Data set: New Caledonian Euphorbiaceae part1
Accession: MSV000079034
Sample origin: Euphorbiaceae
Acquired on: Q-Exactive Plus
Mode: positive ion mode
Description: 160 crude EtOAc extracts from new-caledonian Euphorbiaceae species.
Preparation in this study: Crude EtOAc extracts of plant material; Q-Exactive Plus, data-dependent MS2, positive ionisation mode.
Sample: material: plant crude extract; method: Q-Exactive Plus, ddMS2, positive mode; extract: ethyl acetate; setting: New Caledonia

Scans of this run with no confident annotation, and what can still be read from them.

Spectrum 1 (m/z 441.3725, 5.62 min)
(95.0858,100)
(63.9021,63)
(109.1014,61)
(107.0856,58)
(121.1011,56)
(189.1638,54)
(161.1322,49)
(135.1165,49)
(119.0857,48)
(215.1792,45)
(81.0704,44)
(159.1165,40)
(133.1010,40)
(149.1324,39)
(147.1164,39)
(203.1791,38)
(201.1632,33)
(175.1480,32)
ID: Low-mass fragments fit 161.1322 C12H17+, 159.1165 C12H15+, 149.1324 C11H17+, 119.0857 C9H11+, 109.1014 C8H13+, 107.0856 C8H11+, 95.0858 C7H11+, 81.0704 C6H9+.

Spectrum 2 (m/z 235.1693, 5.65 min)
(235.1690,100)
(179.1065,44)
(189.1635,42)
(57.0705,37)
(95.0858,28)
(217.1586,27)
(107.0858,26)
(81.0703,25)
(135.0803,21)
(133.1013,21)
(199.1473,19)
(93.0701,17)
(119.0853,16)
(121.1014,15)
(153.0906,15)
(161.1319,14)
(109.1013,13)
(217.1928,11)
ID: Low-mass fragments fit 135.0803 C9H11O+, 119.0853 C9H11+, 109.1013 C8H13+, 107.0858 C8H11+, 95.0858 C7H11+, 93.0701 C7H9+, 81.0703 C6H9+.

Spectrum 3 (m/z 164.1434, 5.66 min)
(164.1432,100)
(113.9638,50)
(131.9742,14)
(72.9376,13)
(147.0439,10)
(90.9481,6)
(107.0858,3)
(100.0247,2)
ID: Likely inorganic or metal-containing ion. This scan alone may not settle the call.

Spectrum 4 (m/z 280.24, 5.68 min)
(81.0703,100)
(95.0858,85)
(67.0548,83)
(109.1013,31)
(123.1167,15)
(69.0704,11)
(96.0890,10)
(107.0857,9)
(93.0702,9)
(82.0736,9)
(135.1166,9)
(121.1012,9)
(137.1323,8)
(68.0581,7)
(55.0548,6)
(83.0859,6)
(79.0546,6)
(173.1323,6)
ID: Low-mass fragments fit 137.1323 C10H17+, 109.1013 C8H13+, 107.0857 C8H11+, 95.0858 C7H11+, 93.0702 C7H9+, 81.0703 C6H9+, 69.0704 C5H9+, 67.0548 C5H7+.

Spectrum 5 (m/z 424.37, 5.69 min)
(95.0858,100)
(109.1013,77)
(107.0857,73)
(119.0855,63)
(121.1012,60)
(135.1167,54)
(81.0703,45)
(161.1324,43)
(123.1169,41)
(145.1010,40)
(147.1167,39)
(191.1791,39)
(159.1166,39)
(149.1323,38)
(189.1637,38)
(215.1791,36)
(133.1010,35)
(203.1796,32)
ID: Low-mass fragments fit 161.1324 C12H17+, 159.1166 C12H15+, 145.1010 C11H13+, 119.0855 C9H11+, 109.1013 C8H13+, 107.0857 C8H11+, 95.0858 C7H11+, 81.0703 C6H9+.

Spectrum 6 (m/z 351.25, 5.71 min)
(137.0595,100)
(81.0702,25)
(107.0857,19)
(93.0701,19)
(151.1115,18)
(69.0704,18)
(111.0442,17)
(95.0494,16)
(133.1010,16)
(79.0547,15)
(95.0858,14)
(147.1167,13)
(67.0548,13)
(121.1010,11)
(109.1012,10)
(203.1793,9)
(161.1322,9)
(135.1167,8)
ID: Low-mass fragments fit 151.1115 C10H15O+, 111.0442 C6H7O2+, 107.0857 C8H11+, 95.0494 C6H7O+, 93.0701 C7H9+, 81.0702 C6H9+, 79.0547 C6H7+, 69.0704 C5H9+.

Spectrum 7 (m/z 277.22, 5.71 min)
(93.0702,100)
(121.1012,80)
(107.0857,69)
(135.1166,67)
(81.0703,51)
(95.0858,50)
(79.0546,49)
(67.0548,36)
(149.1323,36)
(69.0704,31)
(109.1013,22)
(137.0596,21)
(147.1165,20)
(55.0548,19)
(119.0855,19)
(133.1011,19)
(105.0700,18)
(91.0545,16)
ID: Low-mass fragments fit 69.0704 C5H9+, 67.0548 C5H7+, 55.0548 C4H7+.

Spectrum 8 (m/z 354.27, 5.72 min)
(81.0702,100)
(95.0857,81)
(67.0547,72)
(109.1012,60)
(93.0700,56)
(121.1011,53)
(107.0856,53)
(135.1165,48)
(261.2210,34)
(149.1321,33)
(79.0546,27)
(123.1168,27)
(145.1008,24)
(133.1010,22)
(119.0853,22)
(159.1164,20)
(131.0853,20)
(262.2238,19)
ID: Low-mass fragments fit 149.1321 C11H17+, 109.1012 C8H13+, 107.0856 C8H11+, 95.0857 C7H11+, 93.0700 C7H9+, 81.0702 C6H9+, 79.0546 C6H7+, 67.0547 C5H7+.

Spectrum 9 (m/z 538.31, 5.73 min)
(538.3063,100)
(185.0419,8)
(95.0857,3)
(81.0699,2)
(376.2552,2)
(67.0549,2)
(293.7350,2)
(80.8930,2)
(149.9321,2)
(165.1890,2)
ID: Low-mass fragments fit 95.0857 C7H11+, 81.0699 C6H9+.

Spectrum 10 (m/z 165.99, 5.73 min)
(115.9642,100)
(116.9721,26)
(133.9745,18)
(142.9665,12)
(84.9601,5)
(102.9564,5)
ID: Likely inorganic or metal-containing ion.

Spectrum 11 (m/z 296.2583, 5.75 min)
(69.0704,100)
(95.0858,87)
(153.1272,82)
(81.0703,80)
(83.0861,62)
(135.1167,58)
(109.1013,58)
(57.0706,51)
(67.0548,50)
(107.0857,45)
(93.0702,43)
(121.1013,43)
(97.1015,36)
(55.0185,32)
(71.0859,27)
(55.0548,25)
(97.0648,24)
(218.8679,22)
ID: Low-mass fragments fit 153.1272 C10H17O+, 109.1013 C8H13+, 107.0857 C8H11+, 95.0858 C7H11+, 83.0861 C6H11+, 81.0703 C6H9+, 69.0704 C5H9+, 67.0548 C5H7+.

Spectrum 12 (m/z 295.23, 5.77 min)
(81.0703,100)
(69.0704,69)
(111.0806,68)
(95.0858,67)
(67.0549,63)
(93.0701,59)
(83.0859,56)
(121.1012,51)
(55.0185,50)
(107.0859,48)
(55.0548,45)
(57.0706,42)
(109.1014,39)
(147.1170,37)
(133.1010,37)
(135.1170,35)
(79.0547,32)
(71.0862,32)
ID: Low-mass fragments fit 95.0858 C7H11+, 93.0701 C7H9+, 83.0859 C6H11+, 81.0703 C6H9+, 79.0547 C6H7+, 71.0862 C5H11+, 69.0704 C5H9+, 55.0548 C4H7+.

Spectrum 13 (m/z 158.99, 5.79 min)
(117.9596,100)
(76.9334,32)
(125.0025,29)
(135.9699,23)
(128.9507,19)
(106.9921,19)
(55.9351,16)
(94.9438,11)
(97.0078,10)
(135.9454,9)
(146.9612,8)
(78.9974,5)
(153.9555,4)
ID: Likely inorganic or metal-containing ion.

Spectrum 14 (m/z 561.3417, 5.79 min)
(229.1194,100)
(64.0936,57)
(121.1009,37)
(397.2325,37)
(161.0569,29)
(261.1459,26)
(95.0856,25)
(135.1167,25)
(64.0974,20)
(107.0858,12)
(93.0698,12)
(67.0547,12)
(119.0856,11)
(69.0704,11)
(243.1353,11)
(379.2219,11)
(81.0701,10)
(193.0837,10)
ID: Low-mass fragments fit 119.0856 C9H11+, 107.0858 C8H11+, 95.0856 C7H11+, 93.0698 C7H9+, 81.0701 C6H9+, 69.0704 C5H9+, 67.0547 C5H7+.

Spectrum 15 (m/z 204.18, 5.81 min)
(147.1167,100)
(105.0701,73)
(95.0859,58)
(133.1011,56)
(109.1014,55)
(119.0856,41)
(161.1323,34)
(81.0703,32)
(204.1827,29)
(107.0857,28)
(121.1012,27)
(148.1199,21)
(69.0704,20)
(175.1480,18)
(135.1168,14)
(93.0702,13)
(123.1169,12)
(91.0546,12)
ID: No confident match or formula.

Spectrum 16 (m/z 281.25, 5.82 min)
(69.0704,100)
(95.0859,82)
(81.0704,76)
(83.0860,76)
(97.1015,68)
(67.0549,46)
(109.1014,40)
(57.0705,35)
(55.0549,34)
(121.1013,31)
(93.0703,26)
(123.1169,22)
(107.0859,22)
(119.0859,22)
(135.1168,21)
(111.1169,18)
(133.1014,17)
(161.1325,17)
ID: Low-mass fragments fit 81.0704 C6H9+, 69.0704 C5H9+.

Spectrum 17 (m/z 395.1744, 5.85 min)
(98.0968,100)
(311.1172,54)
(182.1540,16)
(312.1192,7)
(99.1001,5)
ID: Low-mass fragments fit 98.0968 C6H12N+.

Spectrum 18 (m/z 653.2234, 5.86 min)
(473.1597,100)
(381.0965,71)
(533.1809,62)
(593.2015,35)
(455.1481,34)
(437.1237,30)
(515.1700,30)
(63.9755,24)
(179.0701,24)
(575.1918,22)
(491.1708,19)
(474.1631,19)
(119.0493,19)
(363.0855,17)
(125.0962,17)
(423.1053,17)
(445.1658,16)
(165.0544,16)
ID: Low-mass fragments fit 125.0962 C8H13O+.

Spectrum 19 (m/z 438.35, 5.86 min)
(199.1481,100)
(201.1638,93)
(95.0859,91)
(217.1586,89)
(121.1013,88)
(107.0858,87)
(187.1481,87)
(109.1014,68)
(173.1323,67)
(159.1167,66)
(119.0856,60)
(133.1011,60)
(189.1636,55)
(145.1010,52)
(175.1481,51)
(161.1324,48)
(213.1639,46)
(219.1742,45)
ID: Low-mass fragments fit 173.1323 C13H17+, 161.1324 C12H17+, 159.1167 C12H15+, 145.1010 C11H13+, 119.0856 C9H11+, 109.1014 C8H13+, 107.0858 C8H11+, 95.0859 C7H11+.

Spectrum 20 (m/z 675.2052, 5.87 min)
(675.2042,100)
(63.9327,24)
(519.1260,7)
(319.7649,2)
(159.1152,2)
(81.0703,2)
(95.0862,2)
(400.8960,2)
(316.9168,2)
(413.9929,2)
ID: Low-mass fragments fit 95.0862 C7H11+, 81.0703 C6H9+.

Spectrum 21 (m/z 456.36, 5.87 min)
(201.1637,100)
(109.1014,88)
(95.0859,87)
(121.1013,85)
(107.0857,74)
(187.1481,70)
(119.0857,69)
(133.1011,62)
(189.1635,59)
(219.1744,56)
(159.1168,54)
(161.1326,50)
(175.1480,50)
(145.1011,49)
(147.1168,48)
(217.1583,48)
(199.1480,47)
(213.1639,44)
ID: Low-mass fragments fit 161.1326 C12H17+, 159.1168 C12H15+, 145.1011 C11H13+, 119.0857 C9H11+, 109.1014 C8H13+, 107.0857 C8H11+, 95.0859 C7H11+.

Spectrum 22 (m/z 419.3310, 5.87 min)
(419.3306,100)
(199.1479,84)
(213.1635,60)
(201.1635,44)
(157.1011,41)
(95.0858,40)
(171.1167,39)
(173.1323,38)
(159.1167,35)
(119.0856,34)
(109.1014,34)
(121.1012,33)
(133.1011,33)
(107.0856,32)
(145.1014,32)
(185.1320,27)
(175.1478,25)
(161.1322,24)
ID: Low-mass fragments fit 173.1323 C13H17+, 171.1167 C13H15+, 159.1167 C12H15+, 157.1011 C12H13+, 119.0856 C9H11+, 109.1014 C8H13+, 107.0856 C8H11+, 95.0858 C7H11+.

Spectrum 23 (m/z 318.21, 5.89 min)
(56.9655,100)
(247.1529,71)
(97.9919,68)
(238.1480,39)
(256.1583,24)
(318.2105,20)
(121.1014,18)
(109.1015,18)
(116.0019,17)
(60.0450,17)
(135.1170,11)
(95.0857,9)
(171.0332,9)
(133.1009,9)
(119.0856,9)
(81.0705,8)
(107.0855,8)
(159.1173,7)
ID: Low-mass fragments fit 109.1015 C8H13+, 107.0855 C8H11+, 95.0857 C7H11+, 81.0705 C6H9+.

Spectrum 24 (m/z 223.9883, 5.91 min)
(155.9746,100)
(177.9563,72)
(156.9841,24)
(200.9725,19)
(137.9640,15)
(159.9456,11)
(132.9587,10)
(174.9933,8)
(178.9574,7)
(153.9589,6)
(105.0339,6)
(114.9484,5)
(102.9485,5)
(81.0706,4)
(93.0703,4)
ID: Likely inorganic or metal-containing ion.

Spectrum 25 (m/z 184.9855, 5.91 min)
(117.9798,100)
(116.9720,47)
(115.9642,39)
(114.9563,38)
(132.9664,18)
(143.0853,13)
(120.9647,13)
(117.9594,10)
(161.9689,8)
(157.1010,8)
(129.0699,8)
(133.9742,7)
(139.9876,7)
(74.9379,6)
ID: Likely inorganic or metal-containing ion.
